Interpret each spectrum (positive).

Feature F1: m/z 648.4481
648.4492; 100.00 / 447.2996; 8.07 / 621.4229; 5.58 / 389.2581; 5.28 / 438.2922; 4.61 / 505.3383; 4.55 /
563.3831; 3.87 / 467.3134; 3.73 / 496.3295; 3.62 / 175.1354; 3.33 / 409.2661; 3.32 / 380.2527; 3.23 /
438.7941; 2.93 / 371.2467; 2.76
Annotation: No formula scored well. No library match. tR 11.3 min.

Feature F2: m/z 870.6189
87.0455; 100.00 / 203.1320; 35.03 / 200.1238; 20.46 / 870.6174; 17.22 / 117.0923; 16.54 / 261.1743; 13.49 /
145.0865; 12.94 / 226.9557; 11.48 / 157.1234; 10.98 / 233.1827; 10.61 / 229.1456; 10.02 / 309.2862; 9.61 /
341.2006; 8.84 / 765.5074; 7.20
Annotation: Fragments with one fitting formula: 117.0923 C6H13O2+, 87.0455 C4H7O2+. No formula scored well. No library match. tR 10.7 min.

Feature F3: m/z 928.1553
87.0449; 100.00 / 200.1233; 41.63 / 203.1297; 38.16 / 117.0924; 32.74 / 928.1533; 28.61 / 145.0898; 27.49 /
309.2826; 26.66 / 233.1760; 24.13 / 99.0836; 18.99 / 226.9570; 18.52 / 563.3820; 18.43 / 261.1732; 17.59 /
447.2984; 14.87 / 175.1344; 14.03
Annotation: Fragments with one fitting formula: 117.0924 C6H13O2+, 87.0449 C4H7O2+. No formula scored well. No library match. tR 11.0 min.

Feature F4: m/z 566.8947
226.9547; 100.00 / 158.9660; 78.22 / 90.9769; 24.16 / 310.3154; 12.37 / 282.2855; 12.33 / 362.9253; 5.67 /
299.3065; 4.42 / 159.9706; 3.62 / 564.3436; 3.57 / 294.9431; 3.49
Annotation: Reads as inorganic or metal-containing ion. tR 11.3 min.

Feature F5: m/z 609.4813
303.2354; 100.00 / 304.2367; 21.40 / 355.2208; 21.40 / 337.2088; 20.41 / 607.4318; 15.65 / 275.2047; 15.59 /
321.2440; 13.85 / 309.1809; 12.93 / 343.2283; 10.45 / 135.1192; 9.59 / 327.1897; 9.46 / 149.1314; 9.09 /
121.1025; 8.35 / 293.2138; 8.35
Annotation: Fragments with one fitting formula: 121.1025 C9H13+. No formula scored well. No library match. tR 8.5 min.

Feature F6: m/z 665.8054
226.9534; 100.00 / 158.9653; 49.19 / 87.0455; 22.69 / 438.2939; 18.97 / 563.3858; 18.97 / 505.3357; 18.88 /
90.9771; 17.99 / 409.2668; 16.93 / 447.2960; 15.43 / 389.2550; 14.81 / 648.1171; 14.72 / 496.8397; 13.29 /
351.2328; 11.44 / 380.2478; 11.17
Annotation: Reads as inorganic or metal-containing ion. A better scan would help confirm this. tR 11.4 min.

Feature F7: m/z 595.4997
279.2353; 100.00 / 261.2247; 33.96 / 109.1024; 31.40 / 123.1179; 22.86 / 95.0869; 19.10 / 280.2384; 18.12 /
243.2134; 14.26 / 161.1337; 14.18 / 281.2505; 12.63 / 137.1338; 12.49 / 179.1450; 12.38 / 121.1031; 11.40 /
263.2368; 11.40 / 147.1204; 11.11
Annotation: C36H67O6+; most likely C36H66O6 as [M+H]+. No structure assigned. tR 8.8 min.

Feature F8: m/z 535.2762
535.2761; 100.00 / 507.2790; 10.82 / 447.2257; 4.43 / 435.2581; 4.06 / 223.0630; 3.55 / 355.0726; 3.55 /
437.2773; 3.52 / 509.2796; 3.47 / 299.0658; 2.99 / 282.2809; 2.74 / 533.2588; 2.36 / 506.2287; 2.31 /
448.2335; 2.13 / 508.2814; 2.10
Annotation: Reads as siloxane background ion. A better scan would help confirm this. tR 8.7 min.

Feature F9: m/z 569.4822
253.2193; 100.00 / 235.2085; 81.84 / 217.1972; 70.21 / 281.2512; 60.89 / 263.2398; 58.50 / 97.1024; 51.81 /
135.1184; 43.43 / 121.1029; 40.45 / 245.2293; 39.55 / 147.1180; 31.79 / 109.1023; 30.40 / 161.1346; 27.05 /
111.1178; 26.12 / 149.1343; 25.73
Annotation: Fragments with one fitting formula: 149.1343 C11H17+, 147.1180 C11H15+, 135.1184 C10H15+, 121.1029 C9H13+, 111.1178 C8H15+, 109.1023 C8H13+, 97.1024 C7H13+. No formula scored well. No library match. tR 8.5 min.

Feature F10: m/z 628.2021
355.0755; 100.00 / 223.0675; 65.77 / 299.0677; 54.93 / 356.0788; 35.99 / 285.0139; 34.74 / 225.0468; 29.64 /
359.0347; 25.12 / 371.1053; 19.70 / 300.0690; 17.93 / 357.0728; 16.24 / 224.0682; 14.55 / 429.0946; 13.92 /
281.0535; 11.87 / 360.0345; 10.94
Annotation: Reads as siloxane background ion. A better scan would help confirm this. tR 9.2 min.

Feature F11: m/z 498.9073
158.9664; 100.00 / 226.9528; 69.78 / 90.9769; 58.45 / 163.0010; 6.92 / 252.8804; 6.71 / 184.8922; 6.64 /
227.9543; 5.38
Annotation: Likely salt cluster ion: C7H3O10F6Na6+. tR 11.1 min.

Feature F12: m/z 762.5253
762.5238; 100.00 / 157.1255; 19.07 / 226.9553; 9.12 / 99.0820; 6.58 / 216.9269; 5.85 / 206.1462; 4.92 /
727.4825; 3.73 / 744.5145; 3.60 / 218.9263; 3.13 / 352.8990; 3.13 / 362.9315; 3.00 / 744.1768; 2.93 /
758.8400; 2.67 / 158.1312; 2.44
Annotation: Losses from the precursor: H2O to 744.5145. Fragments with one fitting formula: 99.0820 C6H11O+. No formula scored well. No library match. tR 10.6 min.

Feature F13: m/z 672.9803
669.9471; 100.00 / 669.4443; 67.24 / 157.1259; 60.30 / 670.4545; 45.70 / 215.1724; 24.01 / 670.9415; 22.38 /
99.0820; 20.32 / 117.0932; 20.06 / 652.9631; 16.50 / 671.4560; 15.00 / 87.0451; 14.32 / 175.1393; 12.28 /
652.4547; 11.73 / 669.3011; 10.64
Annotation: Fragments with one fitting formula: 99.0820 C6H11O+, 87.0451 C4H7O2+. No formula scored well. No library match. tR 10.0 min.

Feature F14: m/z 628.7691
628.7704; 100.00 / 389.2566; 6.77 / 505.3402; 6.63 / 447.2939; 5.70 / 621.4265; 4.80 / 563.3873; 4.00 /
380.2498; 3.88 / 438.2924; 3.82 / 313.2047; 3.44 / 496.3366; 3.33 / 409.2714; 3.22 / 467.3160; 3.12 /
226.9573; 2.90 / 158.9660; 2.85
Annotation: Reads as inorganic or metal-containing ion. A better scan would help confirm this. tR 11.0 min.

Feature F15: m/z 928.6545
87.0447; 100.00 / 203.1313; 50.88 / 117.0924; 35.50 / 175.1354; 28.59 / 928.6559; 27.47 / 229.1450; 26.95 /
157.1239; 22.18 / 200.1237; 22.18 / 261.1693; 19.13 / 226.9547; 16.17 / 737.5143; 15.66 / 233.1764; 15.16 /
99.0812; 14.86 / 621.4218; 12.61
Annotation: Fragments with one fitting formula: 157.1239 C9H17O2+, 117.0924 C6H13O2+, 87.0447 C4H7O2+. No formula scored well. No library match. tR 11.1 min.

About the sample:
Sample origin: Mus musculus
MS platform: maXis
Study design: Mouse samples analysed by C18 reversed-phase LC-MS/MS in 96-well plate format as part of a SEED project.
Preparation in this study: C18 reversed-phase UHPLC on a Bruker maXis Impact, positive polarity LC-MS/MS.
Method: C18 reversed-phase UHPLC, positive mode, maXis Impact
Project: SEED - select analysis files
